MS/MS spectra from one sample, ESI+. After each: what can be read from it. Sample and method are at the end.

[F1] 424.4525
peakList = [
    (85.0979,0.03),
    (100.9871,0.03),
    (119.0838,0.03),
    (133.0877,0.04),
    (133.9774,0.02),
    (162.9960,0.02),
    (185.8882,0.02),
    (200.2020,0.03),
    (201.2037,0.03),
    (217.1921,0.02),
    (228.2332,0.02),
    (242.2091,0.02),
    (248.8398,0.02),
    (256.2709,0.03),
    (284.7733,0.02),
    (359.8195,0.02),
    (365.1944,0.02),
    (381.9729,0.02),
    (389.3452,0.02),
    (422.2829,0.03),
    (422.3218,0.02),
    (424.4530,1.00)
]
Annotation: Best ion formula, uncertain: C28H58NO+. Retention 12.2 min.

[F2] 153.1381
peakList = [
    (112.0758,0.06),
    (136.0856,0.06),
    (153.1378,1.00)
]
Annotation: Best ion formula, uncertain: C9H17N2+. Retention 12.2 min.

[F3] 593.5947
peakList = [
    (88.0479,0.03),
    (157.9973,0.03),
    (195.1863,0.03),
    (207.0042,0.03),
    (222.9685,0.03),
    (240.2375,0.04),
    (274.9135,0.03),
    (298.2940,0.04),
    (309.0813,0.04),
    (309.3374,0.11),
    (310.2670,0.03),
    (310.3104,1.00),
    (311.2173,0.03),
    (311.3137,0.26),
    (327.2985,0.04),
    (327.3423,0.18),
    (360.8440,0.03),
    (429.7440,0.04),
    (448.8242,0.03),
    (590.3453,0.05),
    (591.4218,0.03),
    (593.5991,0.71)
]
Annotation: Best ion formula, uncertain: C38H77N2O2+. (p = 0.56). Retention 12.2 min.
Ranked candidates for C38H76N2O2 [M+H]+: CCCCCCCCCCCCCCCCCC(=O)NCCNC(=O)CCCCCCCCCCCCCCCCC: 39%; not listed: 61%
Peak formulas, by exact mass: 310.3104 = C20H40NO+; 593.5991 = C38H77N2O2+ precursor

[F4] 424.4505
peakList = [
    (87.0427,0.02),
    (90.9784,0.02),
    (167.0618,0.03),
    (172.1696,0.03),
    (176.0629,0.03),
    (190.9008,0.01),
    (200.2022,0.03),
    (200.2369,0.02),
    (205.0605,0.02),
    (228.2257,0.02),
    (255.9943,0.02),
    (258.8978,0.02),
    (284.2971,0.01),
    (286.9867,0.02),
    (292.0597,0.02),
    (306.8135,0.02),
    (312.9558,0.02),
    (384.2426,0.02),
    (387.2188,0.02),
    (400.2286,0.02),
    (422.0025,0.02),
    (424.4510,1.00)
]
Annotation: Best ion formula, uncertain: C28H58NO+. A better scan would help confirm this. Retention 12.2 min.

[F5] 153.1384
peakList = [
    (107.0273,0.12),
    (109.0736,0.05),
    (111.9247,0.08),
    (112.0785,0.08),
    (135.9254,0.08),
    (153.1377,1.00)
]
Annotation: Best ion formula, uncertain: C9H17N2+. A better scan would help confirm this. Retention 12.2 min.

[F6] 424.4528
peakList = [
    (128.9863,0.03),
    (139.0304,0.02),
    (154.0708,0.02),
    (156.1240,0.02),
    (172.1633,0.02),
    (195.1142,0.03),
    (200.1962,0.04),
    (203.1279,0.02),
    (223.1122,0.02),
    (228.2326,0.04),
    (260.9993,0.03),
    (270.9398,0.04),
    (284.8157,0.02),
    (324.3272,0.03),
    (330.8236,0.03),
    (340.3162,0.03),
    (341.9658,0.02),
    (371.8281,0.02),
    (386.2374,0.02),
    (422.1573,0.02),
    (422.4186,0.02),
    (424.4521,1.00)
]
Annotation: Best ion formula, uncertain: C28H58NO+. A better scan would help confirm this. Retention 12.2 min.

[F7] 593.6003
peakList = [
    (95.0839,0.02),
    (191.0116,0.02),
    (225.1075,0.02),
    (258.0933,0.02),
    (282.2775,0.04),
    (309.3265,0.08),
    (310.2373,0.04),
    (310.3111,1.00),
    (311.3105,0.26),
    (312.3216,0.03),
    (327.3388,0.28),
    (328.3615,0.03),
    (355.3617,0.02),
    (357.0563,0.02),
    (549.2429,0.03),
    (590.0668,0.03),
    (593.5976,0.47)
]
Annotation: Tentative formulas, best first: C38H77N2O2+, score 0.59. The first would be C38H76N2O2 as [M+H]+. Under C38H77N2O2+: assigned ions: 327.3388 C20H43N2O+, 310.3111 C20H40NO+, 309.3265 C20H41N2+. Retention 12.2 min.

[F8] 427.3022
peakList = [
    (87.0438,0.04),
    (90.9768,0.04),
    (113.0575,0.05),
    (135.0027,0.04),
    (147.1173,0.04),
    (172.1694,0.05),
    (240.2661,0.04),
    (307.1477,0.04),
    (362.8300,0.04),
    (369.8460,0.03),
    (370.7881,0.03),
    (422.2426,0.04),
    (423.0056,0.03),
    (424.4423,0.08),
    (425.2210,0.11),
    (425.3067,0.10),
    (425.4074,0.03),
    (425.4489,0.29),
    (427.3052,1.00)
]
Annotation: Fragments with one fitting formula: 147.1173 C11H15+, 87.0438 C4H7O2+. Retention 12.3 min.

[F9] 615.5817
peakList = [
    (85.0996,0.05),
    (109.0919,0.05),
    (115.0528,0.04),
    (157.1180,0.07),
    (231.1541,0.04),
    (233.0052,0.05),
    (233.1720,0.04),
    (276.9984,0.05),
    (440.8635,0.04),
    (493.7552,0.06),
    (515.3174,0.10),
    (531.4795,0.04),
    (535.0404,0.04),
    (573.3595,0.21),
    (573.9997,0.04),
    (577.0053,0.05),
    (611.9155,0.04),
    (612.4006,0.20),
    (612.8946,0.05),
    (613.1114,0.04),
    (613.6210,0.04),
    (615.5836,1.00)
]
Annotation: Composition C38H76N2NaO2+; not identified further. Another ion of the same compound would help confirm this. Retention 12.3 min.

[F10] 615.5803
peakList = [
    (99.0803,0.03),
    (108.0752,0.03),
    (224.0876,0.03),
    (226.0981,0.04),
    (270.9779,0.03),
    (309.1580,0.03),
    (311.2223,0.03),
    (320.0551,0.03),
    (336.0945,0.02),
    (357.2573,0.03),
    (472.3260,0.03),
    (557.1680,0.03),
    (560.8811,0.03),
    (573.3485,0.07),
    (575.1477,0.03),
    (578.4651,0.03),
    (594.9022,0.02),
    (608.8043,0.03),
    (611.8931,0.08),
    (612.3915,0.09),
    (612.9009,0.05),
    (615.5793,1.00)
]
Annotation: Composition C38H76N2NaO2+; not identified further. Another ion of the same compound would help confirm this. Retention 12.4 min.

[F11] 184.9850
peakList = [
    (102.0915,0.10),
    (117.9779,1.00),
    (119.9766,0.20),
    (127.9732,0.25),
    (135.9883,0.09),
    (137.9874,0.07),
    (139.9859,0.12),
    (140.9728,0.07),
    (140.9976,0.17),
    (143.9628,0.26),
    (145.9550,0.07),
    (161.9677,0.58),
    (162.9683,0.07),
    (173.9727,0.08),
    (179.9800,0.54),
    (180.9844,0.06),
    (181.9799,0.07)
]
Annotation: Reads as inorganic or metal-containing ion. (p = 0.80). Retention 12.5 min.

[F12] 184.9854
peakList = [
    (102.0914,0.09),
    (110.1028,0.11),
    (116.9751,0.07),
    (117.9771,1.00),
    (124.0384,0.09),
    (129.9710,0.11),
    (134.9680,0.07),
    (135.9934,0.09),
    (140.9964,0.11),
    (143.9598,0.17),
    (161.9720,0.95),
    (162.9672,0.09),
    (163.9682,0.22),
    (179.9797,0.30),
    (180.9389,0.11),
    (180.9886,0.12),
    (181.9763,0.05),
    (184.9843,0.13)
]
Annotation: Reads as inorganic or metal-containing ion. (p = 0.80). Retention 12.5 min.

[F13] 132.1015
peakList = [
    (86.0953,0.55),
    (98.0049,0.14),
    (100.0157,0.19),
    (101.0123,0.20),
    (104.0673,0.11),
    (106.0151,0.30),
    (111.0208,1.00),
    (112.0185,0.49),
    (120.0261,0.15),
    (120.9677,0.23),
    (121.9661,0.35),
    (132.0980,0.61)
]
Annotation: Neutral losses: CH2O2 to 86.0953. Fragments with one fitting formula: 86.0953 C5H12N+. Retention 12.5 min.

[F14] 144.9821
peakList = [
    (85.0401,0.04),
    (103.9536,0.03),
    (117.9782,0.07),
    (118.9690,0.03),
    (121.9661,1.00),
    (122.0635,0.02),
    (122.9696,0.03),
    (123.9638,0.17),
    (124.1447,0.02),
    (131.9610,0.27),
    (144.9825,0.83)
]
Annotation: Reads as inorganic or metal-containing ion. (p = 0.80). Retention 12.6 min.

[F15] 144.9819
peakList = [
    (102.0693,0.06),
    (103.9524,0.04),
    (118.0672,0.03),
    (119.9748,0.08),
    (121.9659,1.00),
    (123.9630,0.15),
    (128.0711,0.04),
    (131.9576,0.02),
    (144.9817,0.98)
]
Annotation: Reads as inorganic or metal-containing ion. (p = 0.80). Retention 12.6 min.

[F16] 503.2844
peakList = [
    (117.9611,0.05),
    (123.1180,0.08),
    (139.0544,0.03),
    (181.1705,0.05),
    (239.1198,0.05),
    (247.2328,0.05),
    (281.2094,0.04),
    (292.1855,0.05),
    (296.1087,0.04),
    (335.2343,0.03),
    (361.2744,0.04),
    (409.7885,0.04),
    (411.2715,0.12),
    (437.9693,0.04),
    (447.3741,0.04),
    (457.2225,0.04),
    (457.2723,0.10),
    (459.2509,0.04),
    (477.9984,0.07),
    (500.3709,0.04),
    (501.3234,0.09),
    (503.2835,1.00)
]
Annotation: Fragments with one fitting formula: 123.1180 C9H15+. Retention 12.6 min.

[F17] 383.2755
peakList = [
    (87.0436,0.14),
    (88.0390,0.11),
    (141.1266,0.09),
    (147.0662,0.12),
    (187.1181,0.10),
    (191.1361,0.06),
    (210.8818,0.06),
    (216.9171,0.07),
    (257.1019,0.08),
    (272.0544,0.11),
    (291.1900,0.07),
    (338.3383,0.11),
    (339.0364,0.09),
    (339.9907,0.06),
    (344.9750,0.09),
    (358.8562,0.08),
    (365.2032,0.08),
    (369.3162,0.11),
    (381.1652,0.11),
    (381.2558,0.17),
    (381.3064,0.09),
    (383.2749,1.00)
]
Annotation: Fragments with one fitting formula: 88.0390 C3H6NO2+, 87.0436 C4H7O2+. Retention 12.6 min.

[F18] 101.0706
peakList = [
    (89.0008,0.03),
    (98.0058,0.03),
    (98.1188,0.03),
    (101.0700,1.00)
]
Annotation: Best ion formula, uncertain: C4H9N2O+. A better scan would help confirm this. Retention 12.6 min.

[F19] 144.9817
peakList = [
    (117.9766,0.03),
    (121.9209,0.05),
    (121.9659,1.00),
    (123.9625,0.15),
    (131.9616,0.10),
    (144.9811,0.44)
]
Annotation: Reads as inorganic or metal-containing ion. (p = 0.80). Retention 12.6 min.

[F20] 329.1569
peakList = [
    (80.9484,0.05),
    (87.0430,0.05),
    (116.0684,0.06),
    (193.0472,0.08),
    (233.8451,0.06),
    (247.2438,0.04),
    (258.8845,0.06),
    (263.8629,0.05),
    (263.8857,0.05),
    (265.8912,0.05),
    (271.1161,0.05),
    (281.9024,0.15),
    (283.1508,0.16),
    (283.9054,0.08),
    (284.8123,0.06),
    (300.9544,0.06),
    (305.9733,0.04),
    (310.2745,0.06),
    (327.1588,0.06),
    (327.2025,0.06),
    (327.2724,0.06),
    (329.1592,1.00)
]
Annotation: Neutral losses: CH2O2 to 283.1508. Fragments with one fitting formula: 87.0430 C4H7O2+. Retention 12.7 min.

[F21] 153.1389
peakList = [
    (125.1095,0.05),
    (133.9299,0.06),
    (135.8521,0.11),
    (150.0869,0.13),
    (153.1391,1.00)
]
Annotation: Best ion formula, uncertain: C9H17N2+. Retention 12.7 min.

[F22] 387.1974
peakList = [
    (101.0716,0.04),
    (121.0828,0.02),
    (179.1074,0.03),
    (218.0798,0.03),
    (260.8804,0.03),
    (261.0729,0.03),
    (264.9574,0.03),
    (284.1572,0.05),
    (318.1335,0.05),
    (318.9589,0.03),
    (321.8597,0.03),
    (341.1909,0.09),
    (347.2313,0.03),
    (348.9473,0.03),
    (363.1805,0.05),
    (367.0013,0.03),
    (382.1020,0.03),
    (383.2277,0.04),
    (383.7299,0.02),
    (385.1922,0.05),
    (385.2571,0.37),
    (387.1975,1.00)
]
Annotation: Neutral losses: CH2O2 to 341.1909. Fragments with one fitting formula: 101.0716 C4H9N2O+. Retention 12.8 min.

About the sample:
Source: Mus musculus
Instrument: maXis
Material: fluid
Treatment: saline, no Streptococcus
Project: CalTech murine model autism study 2nd set
Accession: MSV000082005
